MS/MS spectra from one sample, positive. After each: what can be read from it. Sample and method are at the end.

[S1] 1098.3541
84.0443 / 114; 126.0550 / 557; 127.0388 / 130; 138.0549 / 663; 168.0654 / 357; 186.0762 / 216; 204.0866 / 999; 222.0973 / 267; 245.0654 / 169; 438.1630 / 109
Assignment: Small ions: 84.0443 C4H6NO+. It comes off at 0.8 min.

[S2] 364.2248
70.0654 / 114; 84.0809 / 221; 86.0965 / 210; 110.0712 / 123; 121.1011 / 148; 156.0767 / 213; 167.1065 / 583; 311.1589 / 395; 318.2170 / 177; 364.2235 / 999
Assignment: Small ions: 86.0965 C5H12N+, 84.0809 C5H10N+, 70.0654 C4H8N+. It comes off at 0.8 min.

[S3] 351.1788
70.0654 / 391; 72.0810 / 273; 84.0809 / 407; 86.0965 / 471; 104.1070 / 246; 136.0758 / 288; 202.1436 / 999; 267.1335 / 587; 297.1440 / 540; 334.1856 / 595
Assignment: Small ions: 136.0758 C8H10NO+, 104.1070 C5H14NO+, 86.0965 C5H12N+, 84.0809 C5H10N+, 72.0810 C4H10N+, 70.0654 C4H8N+. It comes off at 0.8 min.

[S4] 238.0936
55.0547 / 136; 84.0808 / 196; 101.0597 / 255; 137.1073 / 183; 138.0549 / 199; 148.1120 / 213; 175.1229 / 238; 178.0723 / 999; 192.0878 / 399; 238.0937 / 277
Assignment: Best ion formula, uncertain: C9H12N5O3+. (p = 0.82). It comes off at 0.8 min.
Peak assignments: m/z 238.0937 C9H12N5O3+ (precursor) | m/z 192.0878 C8H10N5O+ (loss of CH2O2) | m/z 178.0723 C7H8N5O+ (loss of C2H4O2) | m/z 138.0549 C7H8NO2+ | m/z 101.0597 C5H9O2+ | m/z 84.0808 C5H10N+ | m/z 55.0547 C4H7+

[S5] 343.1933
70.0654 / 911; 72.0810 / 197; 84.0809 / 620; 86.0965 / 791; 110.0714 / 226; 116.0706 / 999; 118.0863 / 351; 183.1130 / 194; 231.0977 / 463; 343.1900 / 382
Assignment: Small ions: 118.0863 C5H12NO2+, 116.0706 C5H10NO2+, 86.0965 C5H12N+, 84.0809 C5H10N+, 72.0810 C4H10N+, 70.0654 C4H8N+. It comes off at 0.8 min.

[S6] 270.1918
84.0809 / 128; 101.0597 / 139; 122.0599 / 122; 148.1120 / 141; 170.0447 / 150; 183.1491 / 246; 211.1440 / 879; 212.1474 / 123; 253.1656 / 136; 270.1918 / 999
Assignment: Best ion formula, uncertain: C12H24N5O2+. (p = 0.58). It comes off at 0.7 min.
Structure candidates for C12H23N5O2 [M+H]+, most likely first: cyclo(L-Leu-Arg), CC(C)CC1NC(=O)C(CCCNC(=N)N)NC1=O (39%) | CCC(C)C1NC(=O)C(CCCNC(=N)N)NC1=O (in silico) (3%) | something else (58%)
Peak assignments: m/z 270.1918 C12H24N5O2+ (precursor) | m/z 253.1656 C12H21N4O2+ (loss of NH3) | m/z 211.1440 C11H19N2O2+ (loss of CH5N3) | m/z 183.1491 C10H19N2O+ (loss of C2H5N3O) | m/z 148.1120 C10H14N+ | m/z 122.0599 C7H8NO+ | m/z 101.0597 C5H9O2+ | m/z 84.0809 C5H10N+

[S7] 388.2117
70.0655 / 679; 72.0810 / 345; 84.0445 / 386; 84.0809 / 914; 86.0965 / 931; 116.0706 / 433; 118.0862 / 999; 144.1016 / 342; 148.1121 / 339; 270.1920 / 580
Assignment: Small ions: 148.1121 C10H14N+, 118.0862 C5H12NO2+, 116.0706 C5H10NO2+, 86.0965 C5H12N+, 84.0809 C5H10N+, 84.0445 C4H6NO+, 72.0810 C4H10N+, 70.0655 C4H8N+. It comes off at 0.8 min.

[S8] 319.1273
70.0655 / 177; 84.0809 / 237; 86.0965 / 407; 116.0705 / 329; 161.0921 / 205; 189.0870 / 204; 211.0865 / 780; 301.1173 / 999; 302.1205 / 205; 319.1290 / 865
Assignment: Reads as metal adduct ion. (p = 0.55). It comes off at 0.8 min.

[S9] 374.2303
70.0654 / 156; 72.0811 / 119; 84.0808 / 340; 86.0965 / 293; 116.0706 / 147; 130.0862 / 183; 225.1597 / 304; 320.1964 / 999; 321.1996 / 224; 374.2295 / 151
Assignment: Small ions: 116.0706 C5H10NO2+, 86.0965 C5H12N+, 84.0808 C5H10N+, 72.0811 C4H10N+, 70.0654 C4H8N+. It comes off at 0.8 min.

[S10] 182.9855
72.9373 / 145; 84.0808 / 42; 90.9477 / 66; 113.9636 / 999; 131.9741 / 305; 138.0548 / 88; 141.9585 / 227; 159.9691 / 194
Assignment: Reads as inorganic or metal-containing ion. (p = 0.80). It comes off at 0.8 min.

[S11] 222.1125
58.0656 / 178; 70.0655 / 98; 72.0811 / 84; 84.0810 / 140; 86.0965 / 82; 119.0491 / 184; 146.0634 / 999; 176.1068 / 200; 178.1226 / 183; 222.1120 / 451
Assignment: Likely formula C12H15NO3 ([M+H]+, ion C12H16NO3+). It comes off at 0.8 min.

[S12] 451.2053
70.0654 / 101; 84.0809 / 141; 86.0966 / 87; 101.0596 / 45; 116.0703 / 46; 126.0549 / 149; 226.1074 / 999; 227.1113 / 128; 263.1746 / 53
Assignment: Best ion formula, uncertain: C22H31N2O8+. Another ion of the same compound would help confirm this. (p = 0.65). It comes off at 0.8 min.
Peak assignments: m/z 263.1746 C15H23N2O2+ | m/z 226.1074 C11H16NO4+ | m/z 126.0549 C6H8NO2+ | m/z 116.0703 C5H10NO2+ | m/z 101.0596 C5H9O2+ | m/z 86.0966 C5H12N+ | m/z 84.0809 C5H10N+ | m/z 70.0654 C4H8N+

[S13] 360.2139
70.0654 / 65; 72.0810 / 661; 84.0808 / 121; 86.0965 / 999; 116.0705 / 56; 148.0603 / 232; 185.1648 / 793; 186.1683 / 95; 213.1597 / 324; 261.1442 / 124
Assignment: Tentatively Leu-Val-Glu, CC(C)CC(N)C(=O)NC(C(=O)NC(CCC(=O)O)C(=O)O)C(C)C or a related isomer (C16H29N3O6, [M+H]+). Likely class: Polypeptides. (p = 0.51). It comes off at 0.8 min.
Structure candidates for C16H29N3O6 [M+H]+, most likely first: Leu-Val-Glu, CC(C)CC(N)C(=O)NC(C(=O)NC(CCC(=O)O)C(=O)O)C(C)C (8%) | Val-Leu-Glu, CC(C)CC(NC(=O)C(N)C(C)C)C(=O)NC(CCC(=O)O)C(=O)O (6%) | something else (86%)
Peak assignments: m/z 261.1442 C11H21N2O5+ (loss of C5H9NO) | m/z 213.1597 C11H21N2O2+ | m/z 185.1648 C10H21N2O+ | m/z 148.0603 C5H10NO4+ | m/z 116.0705 C5H10NO2+ | m/z 86.0965 C5H12N+ | m/z 84.0808 C5H10N+ | m/z 72.0810 C4H10N+ | m/z 70.0654 C4H8N+

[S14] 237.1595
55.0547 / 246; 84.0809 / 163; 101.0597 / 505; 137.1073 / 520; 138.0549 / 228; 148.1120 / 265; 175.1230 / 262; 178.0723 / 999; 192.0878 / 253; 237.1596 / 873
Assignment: Likely formula C13H20N2O2 ([M+H]+, ion C13H21N2O2+). This scan alone may not settle the call. (p = 0.77). It comes off at 0.8 min.
Structure candidates for C13H20N2O2 [M+H]+, most likely first: N-(4-aminobutyl)-3-(4-hydroxyphenyl)propanimidic acid, NCCCCNC(=O)CCc1ccc(O)cc1 (18%) | N-(4-aminobutyl)-3-(2-hydroxyphenyl)propanamide, NCCCCNC(=O)CCc1ccccc1O (10%) | something else (72%)
Peak assignments: m/z 237.1596 C13H21N2O2+ (precursor) | m/z 175.1230 C11H15N2+ (loss of C2H6O2) | m/z 148.1120 C10H14N+ (loss of C3H7NO2) | m/z 138.0549 C7H8NO2+ (loss of C6H13N) | m/z 137.1073 C8H13N2+ | m/z 101.0597 C5H9O2+ | m/z 84.0809 C5H10N+ | m/z 55.0547 C4H7+

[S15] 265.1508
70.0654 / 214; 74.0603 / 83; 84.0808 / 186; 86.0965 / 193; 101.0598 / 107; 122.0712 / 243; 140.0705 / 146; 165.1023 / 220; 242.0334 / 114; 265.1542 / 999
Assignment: Small ions: 86.0965 C5H12N+, 84.0808 C5H10N+, 74.0603 C3H8NO+, 70.0654 C4H8N+. It comes off at 0.8 min.

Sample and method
Source: Mus musculus
MS platform: Q Exactive
Strain: C57BL/6N
Method: C18 UHPLC, Q Exactive, positive mode
Material: feces
Project: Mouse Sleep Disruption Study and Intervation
